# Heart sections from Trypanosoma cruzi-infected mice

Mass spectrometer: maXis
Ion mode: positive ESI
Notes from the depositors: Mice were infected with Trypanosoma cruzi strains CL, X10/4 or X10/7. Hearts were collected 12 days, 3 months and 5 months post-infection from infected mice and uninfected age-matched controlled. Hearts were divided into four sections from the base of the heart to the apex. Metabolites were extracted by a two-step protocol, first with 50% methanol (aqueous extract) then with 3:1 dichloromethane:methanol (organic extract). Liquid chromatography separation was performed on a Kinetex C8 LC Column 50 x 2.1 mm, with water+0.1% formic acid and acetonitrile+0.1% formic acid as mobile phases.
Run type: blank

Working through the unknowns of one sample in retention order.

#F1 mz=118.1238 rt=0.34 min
84.959;3
85.089;3
88.077;3
90.092;4 C4H12NO+
100.113;74 C6H14N+
102.971;2
118.124;100 C6H16NO+ precursor
Result: Ion C6H16NO+, likely [M+H]+ of C6H15NO; structure open. A better scan would help confirm this. Estimated probability 0.89.
Chance of each structure for C6H15NO [M+H]+: 32% N,N-Diethylethanolamine, CCN(CC)CCO | 5% 1-(dimethylamino)-2-methylpropan-2-ol, CN(C)CC(C)(C)O | 4% 3-methyl-2-(methylamino)butan-2-ol, CNC(C)(O)C(C)C | 59% other

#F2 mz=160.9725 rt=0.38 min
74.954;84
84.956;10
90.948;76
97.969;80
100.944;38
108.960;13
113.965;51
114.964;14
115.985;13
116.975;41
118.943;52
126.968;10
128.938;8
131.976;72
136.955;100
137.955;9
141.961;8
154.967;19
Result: Likely inorganic or metal-containing ion. Estimated probability 0.80.

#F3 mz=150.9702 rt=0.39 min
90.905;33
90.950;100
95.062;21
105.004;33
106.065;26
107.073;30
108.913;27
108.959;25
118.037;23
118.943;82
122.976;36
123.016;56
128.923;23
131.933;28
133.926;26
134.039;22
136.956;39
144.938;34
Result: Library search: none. No formula scored well. Mass differences fit CO to 122.976, CH4O to 118.943, C2H2O to 108.959, C2H4O2 to 90.950.

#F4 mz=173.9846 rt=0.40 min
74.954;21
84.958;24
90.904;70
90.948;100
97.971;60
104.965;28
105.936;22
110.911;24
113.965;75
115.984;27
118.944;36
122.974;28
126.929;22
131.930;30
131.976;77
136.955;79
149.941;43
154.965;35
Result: Likely inorganic or metal-containing ion. Estimated probability 0.80.

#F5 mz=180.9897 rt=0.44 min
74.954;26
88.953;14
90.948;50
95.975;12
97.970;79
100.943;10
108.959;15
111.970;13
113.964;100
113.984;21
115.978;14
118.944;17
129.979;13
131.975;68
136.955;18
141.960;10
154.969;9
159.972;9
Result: Likely inorganic or metal-containing ion. Estimated probability 0.80.

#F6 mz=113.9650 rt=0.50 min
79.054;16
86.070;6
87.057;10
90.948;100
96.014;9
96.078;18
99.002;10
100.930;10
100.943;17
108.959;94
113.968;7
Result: Probably not a sample metabolite as such: iron adduct ion, FeC2H4NO+. A better scan would help confirm this. Estimated probability 0.94.

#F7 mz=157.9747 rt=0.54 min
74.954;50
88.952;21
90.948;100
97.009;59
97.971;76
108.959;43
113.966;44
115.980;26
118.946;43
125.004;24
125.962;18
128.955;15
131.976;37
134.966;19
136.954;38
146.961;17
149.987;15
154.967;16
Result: Likely inorganic or metal-containing ion. Estimated probability 0.80.

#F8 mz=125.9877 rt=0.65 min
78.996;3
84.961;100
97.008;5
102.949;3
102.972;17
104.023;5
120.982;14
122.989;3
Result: Probably not a sample metabolite as such: calcium adduct ion, CaC3H4NO2+. Estimated probability 0.65.

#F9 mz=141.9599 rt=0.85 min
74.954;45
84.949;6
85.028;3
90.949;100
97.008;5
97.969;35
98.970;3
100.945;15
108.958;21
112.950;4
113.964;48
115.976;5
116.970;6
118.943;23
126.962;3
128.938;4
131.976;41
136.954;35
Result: Likely inorganic or metal-containing ion. Estimated probability 0.80.

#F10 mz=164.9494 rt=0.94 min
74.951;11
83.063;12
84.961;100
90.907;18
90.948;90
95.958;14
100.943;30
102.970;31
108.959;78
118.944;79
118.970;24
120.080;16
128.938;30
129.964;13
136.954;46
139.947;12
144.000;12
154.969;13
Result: Likely inorganic or metal-containing ion. A better scan would help confirm this. Estimated probability 0.76.

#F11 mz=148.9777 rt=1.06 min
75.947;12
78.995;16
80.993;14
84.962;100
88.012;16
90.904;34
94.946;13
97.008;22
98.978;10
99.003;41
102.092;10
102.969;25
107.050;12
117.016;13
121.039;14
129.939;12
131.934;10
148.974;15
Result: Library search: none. No formula scored well. Mass differences fit 3 H2O to 94.946, CH2O2 + H2O to 84.962.

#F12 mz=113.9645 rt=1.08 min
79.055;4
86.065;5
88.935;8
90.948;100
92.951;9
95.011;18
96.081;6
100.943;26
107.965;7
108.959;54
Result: Probably not a sample metabolite as such: iron adduct ion, FeC2H4NO+. A better scan would help confirm this. Estimated probability 0.93.

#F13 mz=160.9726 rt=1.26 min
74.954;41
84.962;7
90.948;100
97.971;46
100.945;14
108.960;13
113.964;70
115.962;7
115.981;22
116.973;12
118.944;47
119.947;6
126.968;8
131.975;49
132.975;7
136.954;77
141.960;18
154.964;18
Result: Likely inorganic or metal-containing ion. Estimated probability 0.80.

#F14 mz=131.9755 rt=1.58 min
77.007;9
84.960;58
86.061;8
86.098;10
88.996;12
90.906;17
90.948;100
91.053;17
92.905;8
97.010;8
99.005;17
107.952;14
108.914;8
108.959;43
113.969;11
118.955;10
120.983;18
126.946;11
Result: Likely inorganic or metal-containing ion. A better scan would help confirm this. Estimated probability 0.77.

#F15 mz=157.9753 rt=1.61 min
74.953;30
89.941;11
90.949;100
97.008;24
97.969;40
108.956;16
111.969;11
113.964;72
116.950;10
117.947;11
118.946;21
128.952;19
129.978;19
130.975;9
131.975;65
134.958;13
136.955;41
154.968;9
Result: Likely inorganic or metal-containing ion. Estimated probability 0.80.
